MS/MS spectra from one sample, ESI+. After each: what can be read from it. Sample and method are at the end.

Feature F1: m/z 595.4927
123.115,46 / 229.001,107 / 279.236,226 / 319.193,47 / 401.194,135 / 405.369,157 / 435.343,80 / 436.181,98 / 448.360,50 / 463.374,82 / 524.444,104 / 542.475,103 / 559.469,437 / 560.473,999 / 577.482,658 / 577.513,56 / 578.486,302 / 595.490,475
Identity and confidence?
Ion formula C36H67O6+; adduct and structure open. A better scan would help confirm this. Eluted at 2.6 min.

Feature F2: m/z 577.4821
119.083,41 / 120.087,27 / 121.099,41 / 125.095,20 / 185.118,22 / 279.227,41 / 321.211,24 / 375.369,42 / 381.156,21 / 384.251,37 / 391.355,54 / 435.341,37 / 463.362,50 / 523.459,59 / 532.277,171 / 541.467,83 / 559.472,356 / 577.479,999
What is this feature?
Best ion formula, uncertain: C36H65O5+. This spectrum alone may not be enough to confirm it. Eluted at 2.6 min.

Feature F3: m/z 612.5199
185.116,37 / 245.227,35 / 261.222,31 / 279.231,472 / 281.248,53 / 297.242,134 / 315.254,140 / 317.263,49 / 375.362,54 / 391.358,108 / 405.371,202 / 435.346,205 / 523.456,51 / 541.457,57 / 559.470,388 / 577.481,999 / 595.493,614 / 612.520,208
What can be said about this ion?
C36H70NO6+; most likely C36H66O6 as [M+NH4]+. No structure assigned. (p = 0.86). Eluted at 2.6 min.
Peak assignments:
  m/z 612.520 C36H70NO6+ (precursor)
  m/z 595.493 C36H67O6+
  m/z 577.481 C36H65O5+
  m/z 559.470 C36H63O4+
  m/z 405.371 C27H49O2+
  m/z 391.358 C26H47O2+
  m/z 375.362 C26H47O+
  m/z 315.254 C18H35O4+
  m/z 297.242 C18H33O3+
  m/z 281.248 C18H33O2+
  m/z 279.231 C18H31O2+

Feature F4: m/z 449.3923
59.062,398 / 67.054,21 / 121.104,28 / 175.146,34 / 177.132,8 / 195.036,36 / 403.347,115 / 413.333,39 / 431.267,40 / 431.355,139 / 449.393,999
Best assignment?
Best ion formula, uncertain: C24H53N2O5+. This ion alone may not settle the call. Eluted at 2.6 min.

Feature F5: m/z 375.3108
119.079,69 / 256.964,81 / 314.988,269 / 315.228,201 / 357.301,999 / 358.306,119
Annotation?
Best ion formula, uncertain: C21H43O5+. (p = 0.63). Eluted at 2.6 min.
Peak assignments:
  m/z 357.301 C21H41O4+

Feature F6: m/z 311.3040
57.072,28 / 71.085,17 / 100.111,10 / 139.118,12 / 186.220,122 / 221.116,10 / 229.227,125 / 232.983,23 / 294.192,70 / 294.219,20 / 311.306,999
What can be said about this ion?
Small ions: 100.111 C6H14N+, 71.085 C5H11+. No confident formula. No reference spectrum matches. Eluted at 2.6 min.

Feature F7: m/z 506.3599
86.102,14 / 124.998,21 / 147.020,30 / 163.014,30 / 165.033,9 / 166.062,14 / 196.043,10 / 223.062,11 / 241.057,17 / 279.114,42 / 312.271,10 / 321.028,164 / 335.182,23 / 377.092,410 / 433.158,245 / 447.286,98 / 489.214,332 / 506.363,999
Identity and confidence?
Best ion formula, uncertain: C26H53NO6P+. Some main peaks are unassigned, so the spectrum may be mixed. Eluted at 2.4 min.

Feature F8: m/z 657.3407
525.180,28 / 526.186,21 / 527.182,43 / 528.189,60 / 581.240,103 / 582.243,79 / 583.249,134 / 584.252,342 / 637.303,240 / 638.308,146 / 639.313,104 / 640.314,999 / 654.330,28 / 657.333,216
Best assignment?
Mass differences fit NH3 to 640.314. Candidate ion formulas, none certain: C41H45N4O4+ (63% of fragment height). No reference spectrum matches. Eluted at 2.7 min.

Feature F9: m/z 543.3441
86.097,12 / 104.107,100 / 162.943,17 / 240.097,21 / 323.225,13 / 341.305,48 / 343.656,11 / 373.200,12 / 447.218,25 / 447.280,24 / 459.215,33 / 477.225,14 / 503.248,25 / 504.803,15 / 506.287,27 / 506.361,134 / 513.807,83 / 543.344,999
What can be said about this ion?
Small ions: 104.107 C5H14NO+, 86.097 C5H12N+. Often a marker: 104.107 (choline); isomers are possible. No confident formula. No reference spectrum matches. Eluted at 2.4 min.

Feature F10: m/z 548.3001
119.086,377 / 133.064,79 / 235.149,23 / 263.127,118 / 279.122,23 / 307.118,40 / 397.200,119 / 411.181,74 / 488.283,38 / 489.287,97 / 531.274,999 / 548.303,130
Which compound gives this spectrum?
C33H42NO6+; most likely C33H38O6 as [M+NH4]+. No structure assigned. (p = 0.90). Eluted at 2.3 min.
Peak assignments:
  m/z 548.303 C33H42NO6+ (precursor)
  m/z 531.274 C33H39O6+
  m/z 411.181 C24H27O6+
  m/z 397.200 C24H29O5+
  m/z 307.118 C16H19O6+
  m/z 263.127 C15H19O4+
  m/z 133.064 C9H9O+
  m/z 119.086 C9H11+

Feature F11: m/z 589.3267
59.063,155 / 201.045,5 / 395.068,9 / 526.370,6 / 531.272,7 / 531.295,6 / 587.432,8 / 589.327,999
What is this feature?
Best ion formula, uncertain: C35H45N2O6+. This ion alone may not settle the call. Eluted at 2.3 min.

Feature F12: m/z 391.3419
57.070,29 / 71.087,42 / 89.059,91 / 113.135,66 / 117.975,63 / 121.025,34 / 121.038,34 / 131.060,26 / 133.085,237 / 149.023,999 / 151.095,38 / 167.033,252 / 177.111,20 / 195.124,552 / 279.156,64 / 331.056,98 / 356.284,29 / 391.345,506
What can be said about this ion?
Small ions: 89.059 C4H9O2+. No confident formula. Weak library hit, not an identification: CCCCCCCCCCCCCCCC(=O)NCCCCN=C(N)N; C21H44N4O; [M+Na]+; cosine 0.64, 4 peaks. Eluted at 2.7 min.

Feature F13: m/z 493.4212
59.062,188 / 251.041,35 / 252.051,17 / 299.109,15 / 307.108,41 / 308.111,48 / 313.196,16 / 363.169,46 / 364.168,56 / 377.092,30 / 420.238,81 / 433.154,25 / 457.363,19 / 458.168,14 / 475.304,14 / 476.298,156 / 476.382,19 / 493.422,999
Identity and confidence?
Ion formula C26H57N2O6+; adduct and structure open. This ion alone may not settle the call. Eluted at 2.6 min.

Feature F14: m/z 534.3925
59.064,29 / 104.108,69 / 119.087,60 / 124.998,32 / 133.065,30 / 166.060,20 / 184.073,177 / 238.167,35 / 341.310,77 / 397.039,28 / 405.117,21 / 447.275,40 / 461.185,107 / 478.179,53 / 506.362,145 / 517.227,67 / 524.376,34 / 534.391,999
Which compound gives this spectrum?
Best ion formula, uncertain: C28H57NO6P+. Eluted at 2.3 min.

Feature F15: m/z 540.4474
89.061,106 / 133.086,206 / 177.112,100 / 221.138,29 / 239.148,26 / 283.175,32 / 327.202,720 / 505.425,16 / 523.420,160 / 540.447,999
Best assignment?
C28H62NO8+; most likely C28H58O8 as [M+NH4]+. No structure assigned. (p = 0.87). Eluted at 2.5 min.
Chance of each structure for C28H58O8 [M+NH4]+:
  CCCCCCCCCCCCCCOCCOCCOCCOCCOCCOCCOCCO: 0.26
  CCCCCCCCCCCCC(C)OCCOCCOCCOCCOCCOCCOCCO (in silico): 0.06
  none of these: 0.68
Peak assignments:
  m/z 540.447 C28H62NO8+ (precursor)
  m/z 523.420 C28H59O8+
  m/z 327.202 C14H31O8+
  m/z 283.175 C12H27O7+

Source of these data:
Run type: pooled QC
Method: positive ion mode
Data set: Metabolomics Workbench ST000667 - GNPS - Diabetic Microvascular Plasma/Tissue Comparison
